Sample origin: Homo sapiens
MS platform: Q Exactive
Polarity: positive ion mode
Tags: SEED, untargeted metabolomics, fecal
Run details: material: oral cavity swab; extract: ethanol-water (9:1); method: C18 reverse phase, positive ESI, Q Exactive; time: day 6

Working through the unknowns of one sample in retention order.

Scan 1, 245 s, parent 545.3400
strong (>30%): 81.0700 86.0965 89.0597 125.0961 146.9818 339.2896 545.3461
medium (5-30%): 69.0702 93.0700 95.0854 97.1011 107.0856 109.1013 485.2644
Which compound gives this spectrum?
By mass alone: 109.1013 C8H13+, 107.0856 C8H11+, 97.1011 C7H13+, 95.0854 C7H11+, 93.0700 C7H9+, 89.0597 C4H9O2+, 86.0965 C5H12N+, 81.0700 C6H9+, 69.0702 C5H9+. Often a marker: 89.0597 (polyethylene glycol unit); isomers are possible.

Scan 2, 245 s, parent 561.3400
strong (>30%): 57.0704 [C4H9+] 81.0700 [C6H9+] 83.0856 [C6H11+] 89.0598 95.0856 [C7H11+] 97.1013 [C7H13+] 107.0855 [C8H11+] 109.1012 [C8H13+] 125.0962 133.0858 189.1123 [C9H17O4+] 227.1277 [C12H19O4+] 345.2036 [C19H30NaO4+] 561.3415 [precursor]
Which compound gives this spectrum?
Ion C30H50NaO8+, likely [M+Na]+ of C30H50O8; structure open. Estimated probability 0.79.

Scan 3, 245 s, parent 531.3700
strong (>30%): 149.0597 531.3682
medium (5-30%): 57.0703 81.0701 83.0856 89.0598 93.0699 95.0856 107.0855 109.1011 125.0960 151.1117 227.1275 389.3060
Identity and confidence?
By mass alone: 109.1011 C8H13+, 107.0855 C8H11+, 95.0856 C7H11+, 93.0699 C7H9+, 89.0598 C4H9O2+, 83.0856 C6H11+, 81.0701 C6H9+, 57.0703 C4H9+. Often a marker: 89.0598 (polyethylene glycol unit); isomers are possible.

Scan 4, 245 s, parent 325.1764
strong (>30%): 138.9790 [C2H4O5P+] 156.9897 [C2H6O6P+] 213.0522 [C6H14O6P+]
medium (5-30%): 57.0703 [C4H9+] 81.0700 [C6H9+] 93.0699 [C7H9+] 95.0855 [C7H11+] 98.9841 [H4O4P+] 107.0855 [C8H11+] 109.1012 [C8H13+] 121.1012
weak (<5%): 67.0546 [C5H7+] 69.0702 [C5H9+] 269.1146 [C10H22O6P+ loss of C4H8]
Identity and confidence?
Ion C14H30O6P+, likely [M+H]+ of C14H29O6P; structure open. Class: Organic phosphonic acids and derivatives. Estimated probability 0.87.

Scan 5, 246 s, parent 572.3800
strong (>30%): 59.0496 [C3H7O+] 71.0494 [C4H7O+] 81.0700 [C6H9+] 89.0597 [C4H9O2+] 93.0700 [C7H9+] 107.0856 [C8H11+] 109.1012 [C8H13+] 123.0802 125.0960 127.1116 [C8H15O+] 209.1537 [C13H21O2+] 227.1279 [C12H19O4+]
medium (5-30%): 83.0492 [C5H7O+] 133.1010 [C10H13+]
Identity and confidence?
Best ion formula, uncertain: C30H54NO9+. This ion alone may not settle the call. Estimated probability 0.62.

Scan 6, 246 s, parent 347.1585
strong (>30%): 69.0702 [C5H9+] 81.0700 [C6H9+] 85.0648 [C5H9O+] 93.0699 [C7H9+] 95.0855 [C7H11+] 99.0805 [C6H11O+] 105.0334 [C7H5O+] 105.0698 [C8H9+] 107.0855 [C8H11+] 109.1012 [C8H13+] 119.0856 [C9H11+] 121.1011 135.1169 [C10H15+] 163.0755 [C10H11O2+]
Annotation?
Ion C14H29NaO6P+, likely [M+Na]+ of C14H29O6P; structure open. A better scan would help confirm this. Estimated probability 0.92.
Candidates for C14H29O6P [M+Na]+, with the chance of each: CCCCOC(=O)COP(=O)(OCCCC)OCCCC (in silico), p=0.16; something else, p=0.84

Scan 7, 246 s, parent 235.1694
strong (>30%): 235.1692 [precursor]
medium (5-30%): 57.0703 [C4H9+ (*C(C)(C)C)] 179.1066 [C11H15O2+ (*c1cc(C=O)cc(C(C)(C)C)c1O)]
weak (<5%): 71.0858 [C5H11+] 81.0699 [C6H9+] 95.0854 [C7H11+] 109.1012 [C8H13+] 119.0852 [C9H11+] 121.1011 123.0439 [C7H7O2+] 133.1012 [C10H13+] 147.1167 [C11H15+ loss of C4H8O2] 180.1107 217.1954
What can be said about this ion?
Likely 3,5-Ditert-butyl-4-hydroxybenzaldehyde, CC(C)(C)c1cc(C=O)cc(C(C)(C)C)c1O (C15H22O2, [M+H]+). Estimated probability 0.85.
Candidates for C15H22O2 [M+H]+, with the chance of each: 3,5-Ditert-butyl-4-hydroxybenzaldehyde, CC(C)(C)c1cc(C=O)cc(C(C)(C)C)c1O, p=0.85; 3,5-Di-tert-butylsalicylaldehyde, CC(C)(C)c1cc(C=O)c(O)c(C(C)(C)C)c1, p=0.06; something else, p=0.09

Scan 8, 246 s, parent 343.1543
strong (>30%): 105.0334 [C7H5O+] 163.0752 [C10H11O2+]
medium (5-30%): 106.0366 164.0785
What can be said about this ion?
Tentatively Di(propylene glycol) dibenzoate, CC(COCC(C)OC(=O)c1ccccc1)OC(=O)c1ccccc1 (C20H22O5, [M+H]+). Class: Benzene and substituted derivatives. Estimated probability 0.61.
Candidates for C20H22O5 [M+H]+, with the chance of each: Di(propylene glycol) dibenzoate, CC(COCC(C)OC(=O)c1ccccc1)OC(=O)c1ccccc1, p=0.61; 2-(2-benzoyloxypropoxy)propyl benzoate, CC(COC(=O)c1ccccc1)OCC(C)OC(=O)c1ccccc1, p=0.11; 3-(3-benzoyloxypropoxy)propyl benzoate, O=C(OCCCOCCCOC(=O)c1ccccc1)c1ccccc1, p=0.10; 2-(1-benzoyloxypropan-2-yloxy)propyl benzoate, CC(COC(=O)c1ccccc1)OC(C)COC(=O)c1ccccc1, p=0.09; something else, p=0.09

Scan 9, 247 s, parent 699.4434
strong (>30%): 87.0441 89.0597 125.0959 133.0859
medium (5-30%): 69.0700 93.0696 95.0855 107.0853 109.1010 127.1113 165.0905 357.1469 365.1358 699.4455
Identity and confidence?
Candidate ion formulas, none certain: C34H68O12P+ (100% of fragment height). By mass alone: 109.1010 C8H13+, 107.0853 C8H11+, 95.0855 C7H11+, 93.0696 C7H9+, 89.0597 C4H9O2+, 87.0441 C4H7O2+, 69.0700 C5H9+. Often a marker: 89.0597 (polyethylene glycol unit); isomers are possible.

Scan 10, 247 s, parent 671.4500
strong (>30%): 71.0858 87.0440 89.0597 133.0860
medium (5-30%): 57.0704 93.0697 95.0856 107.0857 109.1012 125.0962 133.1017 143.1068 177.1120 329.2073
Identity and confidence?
Candidate ion formulas, none certain: C40H63O8+ (96% of fragment height); C33H68O11P+ (100% of fragment height). By mass alone: 143.1068 C8H15O2+, 133.1017 C10H13+, 109.1012 C8H13+, 107.0857 C8H11+, 95.0856 C7H11+, 93.0697 C7H9+, 89.0597 C4H9O2+, 87.0440 C4H7O2+, 71.0858 C5H11+, 57.0704 C4H9+. Often a marker: 89.0597 (polyethylene glycol unit); isomers are possible.

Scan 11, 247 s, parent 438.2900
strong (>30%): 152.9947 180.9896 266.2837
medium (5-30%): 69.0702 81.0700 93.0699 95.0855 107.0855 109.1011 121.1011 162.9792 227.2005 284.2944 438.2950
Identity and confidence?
Best ion formula, uncertain: C25H41O6+. What was isolated is the M+1 isotope of that ion.

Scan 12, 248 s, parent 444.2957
strong (>30%): 57.0703 [C4H9+] 93.0699 [C7H9+] 95.0855 [C7H11+] 107.0855 [C8H11+] 125.0960 127.1117 [C8H15O+] 135.1167 [C10H15+] 163.1117 [C11H15O+] 201.1483 [C11H21O3+] 227.1278 [C12H19O4+] 409.2578 [C23H37O6+ loss of H2O + NH3]
medium (5-30%): 81.0700 [C6H9+] 105.0335 [C7H5O+] 109.1012 [C8H13+]
Identity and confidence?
Ion C23H42NO7+, likely [M+NH4]+ of C23H38O7; structure open. A better scan would help confirm this. Estimated probability 0.89.

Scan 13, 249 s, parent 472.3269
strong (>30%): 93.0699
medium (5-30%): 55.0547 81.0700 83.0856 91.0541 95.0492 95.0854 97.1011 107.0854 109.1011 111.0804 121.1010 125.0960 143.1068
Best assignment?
Candidate ion formulas, none certain: C25H46NO7+ (100% of fragment height). Under C25H46NO7+: peaks explained: 143.1068 C8H15O2+, 111.0804 C7H11O+, 109.1011 C8H13+, 107.0854 C8H11+, 97.1011 C7H13+, 95.0854 C7H11+, 95.0492 C6H7O+, 93.0699 C7H9+, 91.0541 C7H7+, 83.0856 C6H11+, 81.0700 C6H9+, 55.0547 C4H7+.

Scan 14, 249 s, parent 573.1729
strong (>30%): 573.1732 [precursor]
medium (5-30%): 233.0785 [C11H14NaO4+]
weak (<5%): 59.0495 [C3H7O+] 93.0698 [C7H9+] 105.0334 [C7H5O+] 107.0855 [C8H11+] 125.0960 149.0594 [C9H9O2+] 184.0732 [C9H12O4+•] 227.1275 [C12H19O4+] 234.0827 245.1382 [C12H21O5+] 381.0946 451.1367
What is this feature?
Ion C30H30NaO10+, likely [M+Na]+ of C30H30O10; structure open. Estimated probability 0.79.
Candidates for C30H30O10 [M+Na]+, with the chance of each: O=C(OCCOCCOC(=O)c1ccccc1C(=O)OCCOCCOC(=O)c1ccccc1)c1ccccc1 (in silico), p=0.22; something else, p=0.78

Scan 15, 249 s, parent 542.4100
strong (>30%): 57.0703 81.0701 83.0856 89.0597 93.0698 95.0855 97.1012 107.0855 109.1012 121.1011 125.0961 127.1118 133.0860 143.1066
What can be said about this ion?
By mass alone: 133.0860 C6H13O3+, 127.1118 C8H15O+, 109.1012 C8H13+, 107.0855 C8H11+, 97.1012 C7H13+, 95.0855 C7H11+, 93.0698 C7H9+, 89.0597 C4H9O2+, 83.0856 C6H11+, 81.0701 C6H9+, 57.0703 C4H9+. Often a marker: 133.0860 (polyethylene glycol unit), 89.0597 (polyethylene glycol unit); isomers are possible.

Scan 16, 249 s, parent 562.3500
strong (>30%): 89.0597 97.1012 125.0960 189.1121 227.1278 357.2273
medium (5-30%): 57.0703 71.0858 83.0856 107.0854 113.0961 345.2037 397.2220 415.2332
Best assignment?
Candidate ion formulas, none certain: C28H53NO8P+ (96% of fragment height). By mass alone: 107.0854 C8H11+, 97.1012 C7H13+, 89.0597 C4H9O2+, 83.0856 C6H11+, 71.0858 C5H11+, 57.0703 C4H9+. Often a marker: 89.0597 (polyethylene glycol unit); isomers are possible.

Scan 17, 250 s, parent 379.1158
strong (>30%): 105.0335 [C7H5O+] 163.0754 [C10H11O2+]
medium (5-30%): 99.0804 [C6H11O+] 164.0788 181.1222 379.1136 [precursor]
weak (<5%): 71.0858 [C5H11+]
What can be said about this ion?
Ion C20H20NaO6+, likely [M+Na]+ of C20H20O6; structure open. Class: Benzene and substituted derivatives. Estimated probability 0.77.
Candidates for C20H20O6 [M+Na]+, with the chance of each: CC(COC(=O)C(C)OC(=O)c1ccccc1)OC(=O)c1ccccc1 (in silico), p=0.06; CC(COC(=O)c1ccccc1)OC(=O)C(C)OC(=O)c1ccccc1 (in silico), p=0.04; something else, p=0.90

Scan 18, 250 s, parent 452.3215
strong (>30%): 89.0597 [C4H9O2+] 145.1223 [C8H17O2+ (*CCOCCOCCCC)] 155.0702 [C8H11O3+] 163.1328 [C8H19O3+ (*OCCOCCOCCCC)] 217.1071 [C10H17O5+] 317.1956
medium (5-30%): 57.0703 [C4H9+ (*CCCC)] 101.0961 [C6H13O+ (*CCOCCCC)] 107.0702 [C4H11O3+] 111.0439 [C6H7O2+] 157.0859 [C8H13O3+] 173.0809 [C8H13O4+] 255.1589 261.1327
What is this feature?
Likely Bis[2-(2-butoxyethoxy)ethyl] hexandioate, CCCCOCCOCCOC(=O)CCCCC(=O)OCCOCCOCCCC (C22H42O8, [M+NH4]+). Estimated probability 0.71.
Candidates for C22H42O8 [M+NH4]+, with the chance of each: Bis[2-(2-butoxyethoxy)ethyl] hexandioate, CCCCOCCOCCOC(=O)CCCCC(=O)OCCOCCOCCCC, p=0.71; bis[2-(2-butoxyethoxy)ethyl] 2-propylpropanedioate, CCCCOCCOCCOC(=O)C(CCC)C(=O)OCCOCCOCCCC, p=0.03; something else, p=0.26

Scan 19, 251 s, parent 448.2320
strong (>30%): 105.0335 [C7H5O+] 149.0598 [C9H9O2+] 163.0754 [C10H11O2+]
medium (5-30%): 150.0632 164.0787
What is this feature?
Ion C24H34NO7+, likely [M+NH4]+ of C24H30O7; structure open. Class: Benzene and substituted derivatives. Estimated probability 0.78.

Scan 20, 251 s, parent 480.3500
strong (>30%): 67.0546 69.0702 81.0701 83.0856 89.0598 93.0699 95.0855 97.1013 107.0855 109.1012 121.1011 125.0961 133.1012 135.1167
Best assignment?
Candidate ion formulas, none certain: C28H50NO3S+ (100% of fragment height); C24H50NO8+ (100% of fragment height). Top candidate: [M+H]+ of C28H49NO3S. Under C28H50NO3S+: fragment formulas: 135.1167 C10H15+, 133.1012 C10H13+, 109.1012 C8H13+, 107.0855 C8H11+, 97.1013 C7H13+, 95.0855 C7H11+, 93.0699 C7H9+, 83.0856 C6H11+, 81.0701 C6H9+, 69.0702 C5H9+, 67.0546 C5H7+.

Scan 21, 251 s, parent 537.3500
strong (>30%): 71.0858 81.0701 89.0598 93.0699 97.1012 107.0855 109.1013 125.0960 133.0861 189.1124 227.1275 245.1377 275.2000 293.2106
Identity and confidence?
By mass alone: 133.0861 C6H13O3+, 109.1013 C8H13+, 107.0855 C8H11+, 97.1012 C7H13+, 93.0699 C7H9+, 89.0598 C4H9O2+, 81.0701 C6H9+, 71.0858 C5H11+. Often a marker: 133.0861 (polyethylene glycol unit), 89.0598 (polyethylene glycol unit); isomers are possible.

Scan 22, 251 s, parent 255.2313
strong (>30%): 57.0703 [C4H9+] 69.0702 [C5H9+] 71.0858 [C5H11+] 81.0700 [C6H9+] 83.0856 [C6H11+] 93.0699 [C7H9+] 95.0855 [C7H11+] 97.1012 [C7H13+] 111.0440 121.1011 135.1168 [C10H15+] 149.1325 219.2108 [C16H27+ loss of 2 H2O]
medium (5-30%): 107.0855 [C8H11+]
Identity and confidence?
Ion formula C16H31O2+; adduct and structure open. Class: Fatty Acyls. Estimated probability 1.00.

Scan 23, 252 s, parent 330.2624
strong (>30%): 57.0703 [C4H9+] 67.0545 [C5H7+] 69.0702 [C5H9+] 81.0700 [C6H9+] 93.0699 [C7H9+] 95.0855 [C7H11+] 97.1012 [C7H13+] 107.0855 [C8H11+] 109.1012 [C8H13+] 121.1012 125.0961 189.1119 [C9H17O4+] 277.2157 [C18H29O2+ loss of 2 H2O + NH3] 295.2261 [C18H31O3+ loss of H2O + NH3]
Best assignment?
Ion formula C18H36NO4+; adduct and structure open. A better scan would help confirm this. Estimated probability 0.97.

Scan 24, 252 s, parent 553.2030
strong (>30%): 333.0942 [C15H18NaO7+] 553.2041 [precursor]
medium (5-30%): 89.0597 [C4H9O2+] 133.0860 [C6H13O3+] 233.0782 [C11H14NaO4+] 431.1678
weak (<5%): 71.0857 [C5H11+] 81.0699 [C6H9+] 87.0441 [C4H7O2+] 97.1011 [C7H13+] 111.1166 [C8H15+] 125.0960 334.0971 432.1703
What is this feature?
Best ion formula, uncertain: C28H34NaO10+. A better scan would help confirm this. Estimated probability 0.71.

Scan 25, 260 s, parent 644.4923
strong (>30%): 57.0703 [C4H9+] 71.0858 [C5H11+] 89.0597 [C4H9O2+] 133.0859 [C6H13O3+]
medium (5-30%): 73.0650 [C4H9O+] 85.1012 [C6H13+] 87.0441 [C4H7O2+] 97.1012 [C7H13+] 99.1168 [C7H15+] 111.1168 [C8H15+] 117.0909 [C6H13O2+] 177.1121 [C8H17O4+]
weak (<5%): 447.3472
Which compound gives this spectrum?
[M+NH4]+ of C32H66O11; a weak lead is CCCCCCCCCCCCOCCOCCOCCOCCOCCOCCOCCOCCOCCOCCO or something close to it. Class: Organooxygen compounds. Estimated probability 0.54.
Candidates for C32H66O11 [M+NH4]+, with the chance of each: CCCCCCCCCCCCOCCOCCOCCOCCOCCOCCOCCOCCOCCOCCO, p=0.54; something else, p=0.46

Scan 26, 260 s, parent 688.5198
strong (>30%): 57.0703 [C4H9+] 71.0858 [C5H11+] 89.0597 [C4H9O2+] 133.0859 [C6H13O3+]
medium (5-30%): 73.0650 [C4H9O+] 85.1012 [C6H13+] 87.0441 [C4H7O2+] 97.1011 [C7H13+] 99.1168 [C7H15+] 111.1168 [C8H15+] 117.0910 [C6H13O2+] 177.1121 [C8H17O4+] 447.3471
Best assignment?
[M+NH4]+ of C34H70O12; a weak lead is CCCCCCCCCCCCOCCOCCOCCOCCOCCOCCOCCOCCOCCOCCOCCO or something close to it. Class: Organooxygen compounds. Estimated probability 0.57.
Candidates for C34H70O12 [M+NH4]+, with the chance of each: CCCCCCCCCCCCOCCOCCOCCOCCOCCOCCOCCOCCOCCOCCOCCO, p=0.57; something else, p=0.43

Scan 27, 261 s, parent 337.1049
strong (>30%): 57.0703 [C4H9+] 71.0858 [C5H11+] 85.1012 [C6H13+] 89.0597 151.0965 337.1042 [precursor]
medium (5-30%): 99.1168 133.0859 152.1000 319.2840
weak (<5%): 58.0736 86.1045 221.1533 320.2877
What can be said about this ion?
Best ion formula, uncertain: C18H18NaO5+. A better scan would help confirm this. Estimated probability 0.63.

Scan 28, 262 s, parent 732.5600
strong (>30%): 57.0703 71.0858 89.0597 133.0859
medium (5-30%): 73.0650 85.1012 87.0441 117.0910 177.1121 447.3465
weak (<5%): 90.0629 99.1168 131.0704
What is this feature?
Candidate ion formulas, none certain: C40H78NO10+ (91% of fragment height). Under C40H78NO10+: assigned ions: 131.0704 C6H11O3+, 117.0910 C6H13O2+, 99.1168 C7H15+, 87.0441 C4H7O2+, 85.1012 C6H13+, 73.0650 C4H9O+, 71.0858 C5H11+, 57.0703 C4H9+.

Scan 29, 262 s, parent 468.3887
strong (>30%): 57.0703 [C4H9+] 71.0858 [C5H11+] 85.1012 [C6H13+] 89.0597 133.0859
medium (5-30%): 69.0702 [C5H9+] 97.1012 [C7H13+] 99.1167 [C7H15+] 111.1168 [C8H15+] 177.1121 283.1746 [C12H27O7+] 451.3630 [C24H51O7+ loss of NH3]
weak (<5%): 452.3662
Best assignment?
[M+NH4]+ of C24H50O7; a weak lead is Hexaethylene glycol monododecyl ether, CCCCCCCCCCCCOCCOCCOCCOCCOCCOCCO or something close to it. Class: Organooxygen compounds. Estimated probability 0.57.
Candidates for C24H50O7 [M+NH4]+, with the chance of each: Hexaethylene glycol monododecyl ether, CCCCCCCCCCCCOCCOCCOCCOCCOCCOCCO, p=0.57; something else, p=0.43
